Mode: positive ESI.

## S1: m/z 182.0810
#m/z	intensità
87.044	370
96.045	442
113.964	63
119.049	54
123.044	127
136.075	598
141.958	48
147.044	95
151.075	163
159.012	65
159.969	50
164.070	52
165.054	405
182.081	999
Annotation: Tentatively Tyrosine, NC(Cc1ccc(O)cc1)C(=O)O (C9H11NO3, [M+H]+). (p = 0.66). RT 1.0 min.
Assigned peaks: 182.081: C9H12NO3+ precursor | 165.054: C9H9O3+ loss of NH3 | 164.070: C9H10NO2+ loss of H2O | 147.044: C9H7O2+ loss of H2O + NH3 | 136.075: C8H10NO+ loss of CH2O2 | 123.044: C7H7O2+ loss of C2H5NO | 119.049: C8H7O+ loss of CH5NO2 | 96.045: C5H6NO+ loss of C4H6O2 | 87.044: C4H7O2+ loss of C5H5NO
Candidates for C9H11NO3 [M+H]+, with the chance of each: Tyrosine, NC(Cc1ccc(O)cc1)C(=O)O, p=0.66 | none of these, p=0.34

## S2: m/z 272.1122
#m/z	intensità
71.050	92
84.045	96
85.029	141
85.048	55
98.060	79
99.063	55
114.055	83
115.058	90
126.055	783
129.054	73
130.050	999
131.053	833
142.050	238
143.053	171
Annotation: Likely formula C12H17NO6 ([M+H]+, ion C12H18NO6+). This scan alone may not settle the call. (p = 0.89). RT 1.3 min.
Assigned peaks: 142.050: C6H8NO3+ | 130.050: C5H8NO3+ | 129.054: C6H9O3+ | 126.055: C6H8NO2+ | 114.055: C5H8NO2+ | 98.060: C5H8NO+ | 85.029: C4H5O2+ | 84.045: C4H6NO+ | 71.050: C4H7O+

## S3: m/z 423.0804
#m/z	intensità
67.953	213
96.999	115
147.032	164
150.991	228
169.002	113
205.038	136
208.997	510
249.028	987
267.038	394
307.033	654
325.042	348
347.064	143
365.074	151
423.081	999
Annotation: Reads as metal adduct ion. (p = 0.79). RT 1.7 min.

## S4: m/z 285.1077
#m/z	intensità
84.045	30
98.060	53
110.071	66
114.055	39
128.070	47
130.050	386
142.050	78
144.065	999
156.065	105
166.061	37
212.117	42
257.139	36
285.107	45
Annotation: Ion formula probably C12H17N2O6+. (p = 0.67). RT 1.8 min.
Assigned peaks: 285.107: C12H17N2O6+ precursor | 156.065: C7H10NO3+ | 144.065: C6H10NO3+ | 142.050: C6H8NO3+ | 130.050: C5H8NO3+ | 128.070: C6H10NO2+ | 98.060: C5H8NO+
Candidates for C12H16N2O6 [M+H]+, with the chance of each: O=C(O)C1CC(=O)C(NCN2CC(C(=O)O)CC2=O)C1, p=0.11 | O=C(O)CNC(=O)CCCNC=C1C(=O)CCOC1=O (in silico), p=0.03 | none of these, p=0.86

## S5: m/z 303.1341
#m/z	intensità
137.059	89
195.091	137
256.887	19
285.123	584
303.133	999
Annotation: Likely formula C16H18N2O4 ([M+H]+, ion C16H19N2O4+). (p = 0.70). RT 3.6 min.
Assigned peaks: 303.133: C16H19N2O4+ precursor | 285.123: C16H17N2O3+ loss of H2O | 195.091: C13H11N2+ | 137.059: C8H9O2+

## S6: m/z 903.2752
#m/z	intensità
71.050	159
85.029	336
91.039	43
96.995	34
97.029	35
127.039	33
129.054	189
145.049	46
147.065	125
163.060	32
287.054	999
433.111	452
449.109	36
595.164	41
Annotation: Tentatively CC1OC(OCC2OC(OC3C(Oc4c(-c5ccc(O)cc5)oc5cc(OC6OC(C)C(O)C(O)C6O)cc(O)c5c4=O)OC(CO)C(O)C3O)C(O)C(O)C2O)C(O)C(O)C1O or a related isomer (C39H50O24, [M+H]+). Likely class: Flavonoids. (p = 0.53). RT 4.5 min.
Assigned peaks: 595.164: C27H31O15+ | 433.111: C21H21O10+ | 287.054: C15H11O6+ | 147.065: C6H11O4+ | 145.049: C6H9O4+ | 129.054: C6H9O3+ | 91.039: C3H7O3+ | 85.029: C4H5O2+ | 71.050: C4H7O+
Candidates for C39H50O24 [M+H]+, with the chance of each: CC1OC(Oc2c(-c3ccc(O)cc3)oc3cc(OC4OC(C)C(O)C(O)C4OC4OC(CO)C(O)C(O)C4OC4OC(CO)C(O)C(O)C4O)cc(O)c3c2=O)C(O)C(O)C1O, p=0.13 | CC1OC(OCC2OC(OC3C(Oc4c(-c5ccc(O)cc5)oc5cc(OC6OC(C)C(O)C(O)C6O)cc(O)c5c4=O)OC(CO)C(O)C3O)C(O)C(O)C2O)C(O)C(O)C1O, p=0.08 | CC1OC(OC2C(O)C(C)OC(Oc3cc(O)c4c(=O)c(OC5OC(COC6OC(CO)C(O)C(O)C6O)C(O)C(O)C5O)c(-c5ccc(O)cc5)oc4c3)C2O)C(O)C(O)C1O, p=0.07 | CC1OC(Oc2cc(O)c3c(=O)c(OC4OC(C)C(OC5OC(CO)C(O)C(O)C5O)C(O)C4O)c(-c4ccc(O)cc4)oc3c2)C(O)C(O)C1OC1OC(CO)C(O)C(O)C1O, p=0.04 | none of these, p=0.68

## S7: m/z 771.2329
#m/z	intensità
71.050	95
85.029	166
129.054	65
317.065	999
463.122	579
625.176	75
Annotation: Tentatively COc1cc(-c2oc3cc(OC4OC(COC5OC(C)C(O)C(O)C5O)C(O)C(O)C4O)cc(O)c3c(=O)c2OC2OC(C)C(O)C(O)C2O)ccc1O or a related isomer (C34H42O20, [M+H]+). Likely class: Flavonoids. (p = 0.52). RT 6.4 min.
Assigned peaks: 625.176: C28H33O16+ | 463.122: C22H23O11+ | 317.065: C16H13O7+ | 129.054: C6H9O3+ | 85.029: C4H5O2+ | 71.050: C4H7O+

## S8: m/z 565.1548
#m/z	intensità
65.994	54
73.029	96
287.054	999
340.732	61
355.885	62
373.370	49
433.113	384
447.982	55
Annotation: Tentatively Kaempferol 3-xylosyl-(1->2)-rhamnoside, CC1OC(Oc2c(-c3ccc(O)cc3)oc3cc(O)cc(O)c3c2=O)C(OC2OCC(O)C(O)C2O)C(O)C1O or a related isomer (C26H28O14, [M+H]+). Likely class: Flavonoids. (p = 0.51). RT 6.4 min.
Assigned peaks: 433.113: C21H21O10+ | 287.054: C15H11O6+ | 73.029: C3H5O2+

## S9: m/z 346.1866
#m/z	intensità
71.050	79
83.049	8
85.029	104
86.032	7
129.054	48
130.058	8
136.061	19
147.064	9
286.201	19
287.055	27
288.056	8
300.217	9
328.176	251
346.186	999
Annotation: Mass differences fit H2O to 328.176. Low-mass fragments fit 136.061 C5H6N5+, 129.054 C6H9O3+, 85.029 C4H5O2+. RT 6.8 min.

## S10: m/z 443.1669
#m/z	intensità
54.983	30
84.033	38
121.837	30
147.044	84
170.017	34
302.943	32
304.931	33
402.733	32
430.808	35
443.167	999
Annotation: Ion formula probably C22H28NaO8+. RT 6.9 min.

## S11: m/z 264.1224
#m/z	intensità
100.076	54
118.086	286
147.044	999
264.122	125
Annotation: Likely formula C14H17NO4 ([M+H]+, ion C14H18NO4+). (p = 0.74). RT 6.9 min.
Assigned peaks: 264.122: C14H18NO4+ precursor | 147.044: C9H7O2+ | 118.086: C5H12NO2+ | 100.076: C5H10NO+
Candidates for C14H17NO4 [M+H]+, with the chance of each: CN(CCCC(=O)O)C(=O)C=Cc1ccc(O)cc1, p=0.24 | none of these, p=0.76

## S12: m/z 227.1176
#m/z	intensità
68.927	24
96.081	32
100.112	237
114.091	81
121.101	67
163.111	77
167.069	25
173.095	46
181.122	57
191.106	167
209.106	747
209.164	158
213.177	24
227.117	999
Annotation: Ion formula probably C14H15N2O+. (p = 0.78). RT 7.1 min.
Assigned peaks: 227.117: C14H15N2O+ precursor | 209.106: C14H13N2+ loss of H2O | 173.095: C12H13O+ loss of C2H2N2 | 96.081: C6H10N+

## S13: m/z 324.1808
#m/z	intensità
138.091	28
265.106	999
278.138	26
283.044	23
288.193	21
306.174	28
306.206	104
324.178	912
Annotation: Tentative formulas, best first: C17H26NO5+ 0.67. The first would be C17H25NO5 as [M+H]+. RT 7.4 min.

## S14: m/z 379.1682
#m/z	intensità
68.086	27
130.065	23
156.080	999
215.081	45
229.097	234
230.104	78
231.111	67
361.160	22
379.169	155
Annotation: Tentative formulas, best first: C19H27N2O4S+ 0.20. Low-mass fragments fit 156.080 C11H10N+. RT 7.7 min.

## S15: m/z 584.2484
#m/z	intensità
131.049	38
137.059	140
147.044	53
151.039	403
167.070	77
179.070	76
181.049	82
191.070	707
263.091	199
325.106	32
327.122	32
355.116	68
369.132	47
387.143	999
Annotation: Tentative formulas, best first: C31H38NO10+ 0.66. If C31H38NO10+: main product ions: 387.143 C21H23O7+, 369.132 C21H21O6+, 355.116 C20H19O6+, 263.091 C14H15O5+, 191.070 C11H11O3+, 181.049 C9H9O4+, 179.070 C10H11O3+, 167.070 C9H11O3+, 151.039 C8H7O3+, 147.044 C9H7O2+, 137.059 C8H9O2+. RT 8.2 min.

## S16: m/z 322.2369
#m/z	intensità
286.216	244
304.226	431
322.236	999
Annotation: Likely formula C19H31NO3 ([M+H]+, ion C19H32NO3+). (p = 0.78). RT 8.7 min.
Assigned peaks: 322.236: C19H32NO3+ precursor | 304.226: C19H30NO2+ loss of H2O | 286.216: C19H28NO+ loss of 2 H2O
Candidates for C19H31NO3 [M+H]+, with the chance of each: CC12CCC3C(CC(O)C4CC(O)CCC43C)C1CCC(=O)N2, p=0.11 | CC(O)CC1CCC23C(=O)CC4CC(C)CC(O)C42CCCN13, p=0.06 | none of these, p=0.83

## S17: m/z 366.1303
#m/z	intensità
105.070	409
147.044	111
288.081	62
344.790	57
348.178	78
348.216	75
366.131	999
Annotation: Tentative formulas, best first: C22H18F2NO2+ 0.11. Low-mass fragments fit 105.070 C8H9+. RT 8.7 min.

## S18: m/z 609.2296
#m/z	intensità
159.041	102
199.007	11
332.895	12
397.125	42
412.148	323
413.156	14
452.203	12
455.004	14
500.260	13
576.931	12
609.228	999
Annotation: Tentatively COc1cc(CC2COC(c3cc(OC)c(OC(CO)C(O)c4ccc(O)c(OC)c4)c(OC)c3)C2CO)ccc1O or a related isomer (C31H38O11, [M+Na]+). (p = 0.51). RT 8.8 min.
Assigned peaks: 609.228: C31H38NaO11+ precursor | 413.156: C21H26NaO7+ | 412.148: C21H25NaO7+• | 397.125: C20H22NaO7+ | 159.041: C8H8NaO2+
Candidates for C31H38O11 [M+Na]+, with the chance of each: COc1cc(CC2COC(c3cc(OC)c(OC(CO)C(O)c4ccc(O)c(OC)c4)c(OC)c3)C2CO)ccc1O, p=0.25 | COc1cc(C(O)C(CO)Oc2c(OC)cc(C3Oc4c(OC)cc(CCCO)cc4C3CO)cc2OC)ccc1O, p=0.24 | none of these, p=0.51

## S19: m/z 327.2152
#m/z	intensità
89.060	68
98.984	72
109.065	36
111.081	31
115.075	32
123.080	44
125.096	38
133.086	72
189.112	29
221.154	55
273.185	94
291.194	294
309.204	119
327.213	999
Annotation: Mass differences fit H2O to 309.204, 2 H2O to 291.194, 3 H2O to 273.185. Low-mass fragments fit 133.086 C6H13O3+, 125.096 C8H13O+, 123.080 C8H11O+, 115.075 C6H11O2+, 111.081 C7H11O+, 109.065 C7H9O+, 89.060 C4H9O2+. Often a marker: 133.086 (polyethylene glycol unit), 89.060 (polyethylene glycol unit); isomers are possible. RT 8.8 min.

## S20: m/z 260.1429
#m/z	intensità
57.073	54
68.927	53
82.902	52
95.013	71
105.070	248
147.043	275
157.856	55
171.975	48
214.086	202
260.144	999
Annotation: Ion formula probably C19H18N+. This ion alone may not settle the call. RT 9.1 min.

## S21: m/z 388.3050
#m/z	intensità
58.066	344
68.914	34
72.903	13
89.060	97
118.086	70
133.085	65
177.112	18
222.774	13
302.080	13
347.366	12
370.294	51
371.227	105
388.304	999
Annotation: Ion formula probably C21H42NO5+. (p = 0.83). RT 9.7 min.
Assigned peaks: 388.304: C21H42NO5+ precursor | 370.294: C21H40NO4+ loss of H2O | 118.086: C5H12NO2+ | 58.066: C3H8N+
Candidates for C21H41NO5 [M+H]+, with the chance of each: CCC1OC(=O)C(C)CCCC(C)(O)CC(C)CN(C)C(C)C(O)C1(C)O, p=0.08 | CCC1OC(=O)C(C)CC(C)C(O)C(C)(O)CC(C)CN(C)C(C)CC1O, p=0.05 | CCC1OC(=O)C(C)CC(C)CC(C)(O)CCCN(C)C(C)C(O)C1(C)O, p=0.03 | none of these, p=0.84

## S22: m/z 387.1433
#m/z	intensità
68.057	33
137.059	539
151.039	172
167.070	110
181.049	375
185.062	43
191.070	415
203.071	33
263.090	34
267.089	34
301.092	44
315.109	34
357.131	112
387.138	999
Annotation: Low-mass fragments fit 167.070 C9H11O3+, 137.059 C8H9O2+. RT 9.8 min.

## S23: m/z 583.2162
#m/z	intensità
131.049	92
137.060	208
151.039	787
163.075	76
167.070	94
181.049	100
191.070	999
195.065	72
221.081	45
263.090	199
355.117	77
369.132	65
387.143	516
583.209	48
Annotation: Likely formula C31H34O11 ([M+H]+, ion C31H35O11+). Likely class: Furanoid lignans. (p = 0.83). RT 10.0 min.
Assigned peaks: 387.143: C21H23O7+ | 369.132: C21H21O6+ | 355.117: C20H19O6+ | 263.090: C14H15O5+ | 221.081: C12H13O4+ | 195.065: C10H11O4+ | 191.070: C11H11O3+ | 181.049: C9H9O4+ | 167.070: C9H11O3+ | 163.075: C10H11O2+ | 151.039: C8H7O3+ | 137.060: C8H9O2+ | 131.049: C9H7O+

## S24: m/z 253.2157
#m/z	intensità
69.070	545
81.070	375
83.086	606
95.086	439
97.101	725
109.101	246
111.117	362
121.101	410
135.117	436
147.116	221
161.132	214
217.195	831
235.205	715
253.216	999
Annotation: Tentatively the lipid FA 16:1;O (C16H30O3, [M+H-H2O]+). (p = 0.65). RT 10.6 min.
Assigned peaks: 253.216: C16H29O2+ precursor | 235.205: C16H27O+ loss of H2O | 217.195: C16H25+ loss of 2 H2O | 135.117: C10H15+ | 121.101: C9H13+ | 111.117: C8H15+ | 109.101: C8H13+ | 97.101: C7H13+ | 95.086: C7H11+ | 83.086: C6H11+ | 81.070: C6H9+ | 69.070: C5H9+

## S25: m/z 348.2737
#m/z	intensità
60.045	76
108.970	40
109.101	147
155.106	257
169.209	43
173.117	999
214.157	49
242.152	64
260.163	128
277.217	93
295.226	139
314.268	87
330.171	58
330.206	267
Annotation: Ion formula probably C18H38NO5+. (p = 0.75). RT 11.2 min.
Assigned peaks: 295.226: C18H31O3+ loss of 2 H2O + NH3 | 277.217: C18H29O2+ loss of H9NO3 | 173.117: C9H17O3+ | 155.106: C9H15O2+ | 109.101: C8H13+ | 60.045: C2H6NO+

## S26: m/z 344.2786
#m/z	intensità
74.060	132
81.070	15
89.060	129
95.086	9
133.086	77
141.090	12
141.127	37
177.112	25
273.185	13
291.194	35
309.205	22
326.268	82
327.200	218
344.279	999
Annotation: Composition C19H38NO4+; not identified further. (p = 0.90). RT 11.4 min.
Assigned peaks: 344.279: C19H38NO4+ precursor | 326.268: C19H36NO3+ loss of H2O | 141.127: C9H17O+ | 141.090: C8H13O2+ | 95.086: C7H11+ | 81.070: C6H9+ | 74.060: C3H8NO+

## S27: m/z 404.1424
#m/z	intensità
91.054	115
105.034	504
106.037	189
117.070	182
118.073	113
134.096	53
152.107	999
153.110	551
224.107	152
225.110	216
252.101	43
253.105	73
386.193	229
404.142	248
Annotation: Low-mass fragments fit 152.107 C9H14NO+, 134.096 C9H12N+, 117.070 C9H9+, 91.054 C7H7+. RT 11.6 min.

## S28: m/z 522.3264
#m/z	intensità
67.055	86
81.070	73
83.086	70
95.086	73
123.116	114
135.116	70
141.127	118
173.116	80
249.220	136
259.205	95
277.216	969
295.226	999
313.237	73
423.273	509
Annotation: Low-mass fragments fit 141.127 C9H17O+, 135.116 C10H15+, 123.116 C9H15+, 95.086 C7H11+, 83.086 C6H11+. RT 11.8 min.

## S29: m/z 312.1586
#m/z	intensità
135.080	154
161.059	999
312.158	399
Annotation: Composition C19H22NO3+; not identified further. (p = 0.99). RT 12.0 min.
Assigned peaks: 312.158: C19H22NO3+ precursor | 161.059: C10H9O2+ | 135.080: C9H11O+

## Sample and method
Species: Solanum asperum
MS platform: Q Exactive Plus
Preparation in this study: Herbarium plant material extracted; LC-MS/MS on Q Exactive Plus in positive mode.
Sample metadata: material: herbarium plant specimen; method: positive mode, Q Exactive Plus
Title: RFA Herbarium Solanum samples 2018
Tags: Solanum, Herbarium
Accession: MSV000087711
